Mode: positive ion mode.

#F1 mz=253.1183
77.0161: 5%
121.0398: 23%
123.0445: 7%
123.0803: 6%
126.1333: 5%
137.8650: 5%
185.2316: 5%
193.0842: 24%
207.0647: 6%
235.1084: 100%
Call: Best ion formula, uncertain: C12H17N2O4+. RT 1.0 min.
Peak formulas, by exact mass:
- 121.0398 C6H5N2O+
- 207.0647 C11H11O4+ (CH6N2 lost)
- 235.1084 C12H15N2O3+ (H2O lost)
Candidates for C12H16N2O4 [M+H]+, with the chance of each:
- 6-[(2-oxo-1H-pyridine-3-carbonyl)amino]hexanoic acid, O=C(O)CCCCCNC(=O)c1ccc[nH]c1=O: 0.10
- not listed: 0.90

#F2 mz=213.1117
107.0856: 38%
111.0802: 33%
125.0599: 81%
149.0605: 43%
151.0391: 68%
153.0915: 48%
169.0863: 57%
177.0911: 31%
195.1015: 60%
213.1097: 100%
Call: Precursor loses H2O to 195.1015, 2 H2O to 177.0911, C2H4O2 to 153.0915. Ranked ion formulas (unconfirmed): C11H17O4+ (score 0.84, explains 65%). If right, neutral C11H16O4, [M+H]+. If C11H17O4+: peaks explained: 195.1015 C11H15O3+, 177.0911 C11H13O2+, 169.0863 C9H13O3+, 153.0915 C9H13O2+, 151.0391 C8H7O3+, 149.0605 C9H9O2+, 125.0599 C7H9O2+, 111.0802 C7H11O+, 107.0856 C8H11+. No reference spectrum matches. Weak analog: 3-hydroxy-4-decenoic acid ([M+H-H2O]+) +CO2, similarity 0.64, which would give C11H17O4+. RT 1.0 min.

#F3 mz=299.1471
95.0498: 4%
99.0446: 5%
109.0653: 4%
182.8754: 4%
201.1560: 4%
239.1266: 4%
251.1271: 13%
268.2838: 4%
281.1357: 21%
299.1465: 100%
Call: Best ion formula, uncertain: C13H24NaO6+. RT 1.6 min.
Peak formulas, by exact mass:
- 95.0498 C6H7O+
- 99.0446 C5H7O2+
- 109.0653 C7H9O+
- 239.1266 C11H20NaO4+ (C2H4O2 lost)
- 281.1357 C13H22NaO5+ (H2O lost)
- 299.1465 precursor

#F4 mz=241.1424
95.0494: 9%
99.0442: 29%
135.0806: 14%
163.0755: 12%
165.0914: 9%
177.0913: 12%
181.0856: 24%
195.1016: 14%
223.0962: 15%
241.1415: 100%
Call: Precursor loses C2H6O to 195.1016. Small ions: 165.0914 C10H13O2+, 135.0806 C9H11O+, 99.0442 C5H7O2+, 95.0494 C6H7O+. No confident formula. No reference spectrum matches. RT 1.7 min.

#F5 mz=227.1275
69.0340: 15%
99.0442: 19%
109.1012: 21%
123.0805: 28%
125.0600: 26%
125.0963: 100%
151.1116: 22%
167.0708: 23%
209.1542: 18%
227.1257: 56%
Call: Ranked ion formulas (unconfirmed): C12H19O4+ (score 0.85, explains 95%). If C12H19O4+: peaks explained: 167.0708 C9H11O3+, 151.1116 C10H15O+, 125.0963 C8H13O+, 125.0600 C7H9O2+, 109.1012 C8H13+, 99.0442 C5H7O2+, 69.0340 C4H5O+. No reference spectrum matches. RT 1.6 min.

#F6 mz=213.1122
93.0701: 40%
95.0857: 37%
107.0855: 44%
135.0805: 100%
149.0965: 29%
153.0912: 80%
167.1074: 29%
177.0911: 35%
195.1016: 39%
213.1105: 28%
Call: Best ion formula, uncertain: C11H17O4+. This spectrum alone may not be enough to confirm it. RT 1.5 min.
Peak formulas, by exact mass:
- 93.0701 C7H9+
- 95.0857 C7H11+
- 107.0855 C8H11+
- 135.0805 C9H11O+ (C2H6O3 lost)
- 149.0965 C10H13O+ (CH2O2 + H2O lost)
- 153.0912 C9H13O2+ (C2H4O2 lost)
- 167.1074 C10H15O2+ (CH2O2 lost)
- 177.0911 C11H13O2+ (2 H2O lost)
- 195.1016 C11H15O3+ (H2O lost)
- 213.1105 precursor

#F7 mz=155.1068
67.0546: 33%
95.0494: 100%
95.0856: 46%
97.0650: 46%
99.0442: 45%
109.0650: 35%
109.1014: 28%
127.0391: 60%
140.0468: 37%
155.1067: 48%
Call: C9H15O2+; most likely C9H14O2 as [M+H]+. No structure assigned. RT 1.6 min.
Peak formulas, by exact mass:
- 67.0546 C5H7+ (C4H8O2 lost)
- 95.0494 C6H7O+ (C3H8O lost)
- 95.0856 C7H11+ (C2H4O2 lost)
- 97.0650 C6H9O+ (C3H6O lost)
- 99.0442 C5H7O2+ (C4H8 lost)
- 109.0650 C7H9O+ (C2H6O lost)
- 109.1014 C8H13+ (CH2O2 lost)
- 155.1067 precursor

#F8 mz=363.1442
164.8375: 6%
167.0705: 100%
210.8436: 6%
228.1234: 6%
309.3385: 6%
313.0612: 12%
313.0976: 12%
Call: Best ion formula, uncertain: C19H23O7+. RT 1.2 min.
Peak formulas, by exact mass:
- 167.0705 C9H11O3+

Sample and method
Species: Homo sapiens
MS platform: Q Exactive
Material: skin swab
Dataset: Pharm vs Control Skin study
Accession: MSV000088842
